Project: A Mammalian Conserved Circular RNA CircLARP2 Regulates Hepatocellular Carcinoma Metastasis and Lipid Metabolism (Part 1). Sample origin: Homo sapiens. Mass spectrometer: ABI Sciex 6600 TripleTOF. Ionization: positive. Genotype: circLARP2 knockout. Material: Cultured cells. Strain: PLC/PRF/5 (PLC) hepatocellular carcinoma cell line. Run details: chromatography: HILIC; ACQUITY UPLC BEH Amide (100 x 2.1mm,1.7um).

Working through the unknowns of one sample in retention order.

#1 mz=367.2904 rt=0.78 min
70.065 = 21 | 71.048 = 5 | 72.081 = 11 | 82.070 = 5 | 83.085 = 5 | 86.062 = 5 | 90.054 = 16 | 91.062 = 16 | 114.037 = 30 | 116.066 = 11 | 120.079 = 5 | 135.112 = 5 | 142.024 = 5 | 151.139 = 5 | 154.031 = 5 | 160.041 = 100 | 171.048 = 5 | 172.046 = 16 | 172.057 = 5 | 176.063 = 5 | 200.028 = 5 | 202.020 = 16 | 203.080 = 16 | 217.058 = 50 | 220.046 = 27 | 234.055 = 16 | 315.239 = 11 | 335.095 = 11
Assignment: By mass alone: 90.054 C3H8NO2+, 83.085 C6H11+, 72.081 C4H10N+, 70.065 C4H8N+. Often a marker: 70.065 (proline immonium); isomers are possible. The spectrum may be mixed.

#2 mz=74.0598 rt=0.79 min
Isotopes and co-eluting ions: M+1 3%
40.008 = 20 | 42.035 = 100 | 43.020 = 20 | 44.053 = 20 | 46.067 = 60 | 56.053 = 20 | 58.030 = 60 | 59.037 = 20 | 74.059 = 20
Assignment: Composition C3H8NO+; not identified further. This scan alone may not settle the call. Much of the strong signal is not assigned to this ion.

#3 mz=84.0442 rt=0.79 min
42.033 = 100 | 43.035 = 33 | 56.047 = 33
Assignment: Composition C4H6NO+; not identified further. May be an in-source fragment. The spectrum may be mixed.
Peak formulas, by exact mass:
  42.033: C2H4N+

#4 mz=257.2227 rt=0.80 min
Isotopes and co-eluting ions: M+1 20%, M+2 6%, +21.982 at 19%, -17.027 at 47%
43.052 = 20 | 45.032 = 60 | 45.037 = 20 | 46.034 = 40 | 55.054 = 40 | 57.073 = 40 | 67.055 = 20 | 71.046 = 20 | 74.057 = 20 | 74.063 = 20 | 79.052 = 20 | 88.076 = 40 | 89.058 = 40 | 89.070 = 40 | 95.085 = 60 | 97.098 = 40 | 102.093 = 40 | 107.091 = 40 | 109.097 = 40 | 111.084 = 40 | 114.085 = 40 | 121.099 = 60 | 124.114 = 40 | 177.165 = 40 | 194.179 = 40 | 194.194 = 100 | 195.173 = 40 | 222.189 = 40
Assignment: By mass alone: 102.093 C5H12NO+, 95.085 C7H11+, 89.070 C3H9N2O+, 88.076 C4H10NO+, 67.055 C5H7+, 55.054 C4H7+, 45.032 C2H5O+.

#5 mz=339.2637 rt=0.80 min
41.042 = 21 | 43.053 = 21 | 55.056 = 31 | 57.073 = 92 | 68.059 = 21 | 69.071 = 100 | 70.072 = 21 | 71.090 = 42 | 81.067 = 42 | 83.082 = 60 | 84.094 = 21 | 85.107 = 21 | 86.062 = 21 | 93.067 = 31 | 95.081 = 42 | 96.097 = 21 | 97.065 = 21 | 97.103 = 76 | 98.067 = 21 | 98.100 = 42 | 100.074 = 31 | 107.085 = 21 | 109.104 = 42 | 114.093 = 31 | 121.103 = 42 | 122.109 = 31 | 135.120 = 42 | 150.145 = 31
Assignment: By mass alone: 69.071 C5H9+, 43.053 C3H7+. The spectrum may be mixed.

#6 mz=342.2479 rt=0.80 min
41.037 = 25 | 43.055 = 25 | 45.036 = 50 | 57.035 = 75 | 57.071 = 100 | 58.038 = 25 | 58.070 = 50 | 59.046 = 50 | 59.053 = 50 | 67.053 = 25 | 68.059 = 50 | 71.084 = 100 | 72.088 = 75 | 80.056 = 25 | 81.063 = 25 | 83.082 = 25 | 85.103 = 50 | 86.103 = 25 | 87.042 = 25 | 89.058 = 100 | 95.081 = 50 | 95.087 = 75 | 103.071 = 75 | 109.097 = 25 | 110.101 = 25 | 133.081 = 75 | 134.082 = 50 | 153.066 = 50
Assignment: By mass alone: 95.087 C7H11+, 57.071 C4H9+, 57.035 C3H5O+, 43.055 C3H7+, 41.037 C3H5+. The spectrum may be mixed.

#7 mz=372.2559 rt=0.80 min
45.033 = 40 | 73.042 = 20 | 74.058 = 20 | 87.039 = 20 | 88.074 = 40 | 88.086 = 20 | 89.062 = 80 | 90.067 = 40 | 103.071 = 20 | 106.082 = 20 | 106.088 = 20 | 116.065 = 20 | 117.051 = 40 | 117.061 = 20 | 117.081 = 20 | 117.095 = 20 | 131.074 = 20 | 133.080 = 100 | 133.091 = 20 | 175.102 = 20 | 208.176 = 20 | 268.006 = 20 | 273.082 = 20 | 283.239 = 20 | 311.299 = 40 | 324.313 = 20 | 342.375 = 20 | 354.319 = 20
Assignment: By mass alone: 88.086 C3H10N3+, 45.033 C2H5O+. The spectrum may be mixed.

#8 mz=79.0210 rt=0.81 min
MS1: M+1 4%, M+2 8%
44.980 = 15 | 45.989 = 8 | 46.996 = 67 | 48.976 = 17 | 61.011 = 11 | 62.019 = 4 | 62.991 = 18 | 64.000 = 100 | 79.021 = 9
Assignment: Composition C2H7OS+; not identified further. Much of the strong signal is not assigned to this ion.

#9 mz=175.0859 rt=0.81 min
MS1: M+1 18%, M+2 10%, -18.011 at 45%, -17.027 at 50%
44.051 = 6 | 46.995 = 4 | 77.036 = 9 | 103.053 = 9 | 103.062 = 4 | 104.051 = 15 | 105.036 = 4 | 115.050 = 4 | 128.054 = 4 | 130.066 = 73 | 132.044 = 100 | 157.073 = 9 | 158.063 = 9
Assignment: C10H11N2O+; most likely C10H10N2O as [M+H]+. No structure assigned. This scan alone may not settle the call.
Peak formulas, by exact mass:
  44.051: C2H6N+
  103.053: C8H7+
  130.066: C9H8N+
  132.044: C8H6NO+

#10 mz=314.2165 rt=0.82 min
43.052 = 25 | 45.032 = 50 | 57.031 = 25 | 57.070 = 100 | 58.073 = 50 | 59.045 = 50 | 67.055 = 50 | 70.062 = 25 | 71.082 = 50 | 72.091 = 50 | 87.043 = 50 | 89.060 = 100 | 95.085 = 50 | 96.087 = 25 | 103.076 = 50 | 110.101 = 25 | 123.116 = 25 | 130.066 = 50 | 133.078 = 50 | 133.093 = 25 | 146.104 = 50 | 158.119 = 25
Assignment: Best ion formula, uncertain: C13H32NO7+. The call may need more than this one scan. The spectrum may be mixed.

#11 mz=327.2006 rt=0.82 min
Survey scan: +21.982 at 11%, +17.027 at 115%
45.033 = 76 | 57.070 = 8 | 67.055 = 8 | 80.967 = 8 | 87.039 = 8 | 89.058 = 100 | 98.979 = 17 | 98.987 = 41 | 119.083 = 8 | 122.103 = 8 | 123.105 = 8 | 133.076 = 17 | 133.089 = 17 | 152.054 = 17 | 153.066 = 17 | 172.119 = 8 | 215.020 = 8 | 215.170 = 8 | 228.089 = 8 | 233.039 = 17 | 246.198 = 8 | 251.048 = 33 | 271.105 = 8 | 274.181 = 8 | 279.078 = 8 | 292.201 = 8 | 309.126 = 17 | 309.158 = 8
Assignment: Best ion formula, uncertain: C14H31O8+. This ion alone may not settle the call. Much of the strong signal is not assigned to this ion.

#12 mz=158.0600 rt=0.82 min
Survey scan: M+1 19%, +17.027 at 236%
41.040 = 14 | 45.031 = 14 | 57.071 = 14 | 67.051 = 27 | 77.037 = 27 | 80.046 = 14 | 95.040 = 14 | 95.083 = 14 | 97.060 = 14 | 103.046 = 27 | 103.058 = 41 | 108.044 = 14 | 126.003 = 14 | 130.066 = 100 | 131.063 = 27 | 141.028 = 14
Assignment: Composition C10H8NO+; not identified further. This scan alone may not settle the call. Much of the strong signal is not assigned to this ion.

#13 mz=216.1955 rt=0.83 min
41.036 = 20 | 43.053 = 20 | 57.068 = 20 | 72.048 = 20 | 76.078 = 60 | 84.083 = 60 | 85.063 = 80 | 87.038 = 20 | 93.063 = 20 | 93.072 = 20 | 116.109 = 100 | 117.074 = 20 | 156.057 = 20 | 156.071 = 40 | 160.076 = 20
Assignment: Best ion formula, uncertain: C12H26NO2+. Much of the strong signal is not assigned to this ion.

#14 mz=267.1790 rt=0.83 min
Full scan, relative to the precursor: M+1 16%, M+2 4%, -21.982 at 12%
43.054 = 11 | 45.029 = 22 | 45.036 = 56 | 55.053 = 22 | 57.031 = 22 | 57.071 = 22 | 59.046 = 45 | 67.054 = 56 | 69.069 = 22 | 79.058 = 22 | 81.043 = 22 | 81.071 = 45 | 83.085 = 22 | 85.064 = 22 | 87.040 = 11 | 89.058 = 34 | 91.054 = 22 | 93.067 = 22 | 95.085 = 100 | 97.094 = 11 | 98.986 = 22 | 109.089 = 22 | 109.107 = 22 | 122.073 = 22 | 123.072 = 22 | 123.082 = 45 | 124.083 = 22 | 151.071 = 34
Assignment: By mass alone: 123.082 C8H11O+, 95.085 C7H11+, 83.085 C6H11+, 81.071 C6H9+, 69.069 C5H9+, 57.071 C4H9+, 55.053 C4H7+, 43.054 C3H7+.

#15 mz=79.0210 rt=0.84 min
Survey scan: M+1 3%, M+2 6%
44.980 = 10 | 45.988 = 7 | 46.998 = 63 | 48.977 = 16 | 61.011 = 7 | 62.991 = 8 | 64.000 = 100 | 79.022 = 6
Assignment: Best ion formula, uncertain: C2H7OS+. This scan alone may not settle the call. Much of the strong signal is not assigned to this ion.

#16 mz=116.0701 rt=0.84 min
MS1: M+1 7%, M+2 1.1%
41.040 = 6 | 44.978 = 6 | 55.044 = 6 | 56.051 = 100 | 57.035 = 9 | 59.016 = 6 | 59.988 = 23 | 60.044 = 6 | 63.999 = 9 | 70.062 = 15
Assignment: Composition C5H10NO2+; not identified further. This ion alone may not settle the call. Much of the strong signal is not assigned to this ion.

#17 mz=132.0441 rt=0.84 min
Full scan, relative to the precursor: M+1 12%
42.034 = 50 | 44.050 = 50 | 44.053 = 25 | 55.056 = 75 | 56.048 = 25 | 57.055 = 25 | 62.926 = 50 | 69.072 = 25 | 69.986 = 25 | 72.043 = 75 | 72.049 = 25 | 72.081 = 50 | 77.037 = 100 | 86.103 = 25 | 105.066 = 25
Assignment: Composition C8H6NO+; not identified further. May be an in-source fragment. Much of the strong signal is not assigned to this ion.

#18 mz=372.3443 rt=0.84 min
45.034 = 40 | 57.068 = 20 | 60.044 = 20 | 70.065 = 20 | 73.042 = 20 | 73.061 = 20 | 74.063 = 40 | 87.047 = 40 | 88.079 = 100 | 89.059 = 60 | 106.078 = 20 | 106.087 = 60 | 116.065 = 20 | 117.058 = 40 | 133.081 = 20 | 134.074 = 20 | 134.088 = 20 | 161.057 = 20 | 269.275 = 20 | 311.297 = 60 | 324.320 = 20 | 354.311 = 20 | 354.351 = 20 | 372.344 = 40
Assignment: Best ion formula, uncertain: C22H46NO3+. This scan alone may not settle the call. The spectrum may be mixed.

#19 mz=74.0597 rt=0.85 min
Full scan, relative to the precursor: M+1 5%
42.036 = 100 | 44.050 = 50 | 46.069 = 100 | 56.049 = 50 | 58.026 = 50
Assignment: Composition C3H8NO+; not identified further. This scan alone may not settle the call. Much of the strong signal is not assigned to this ion.
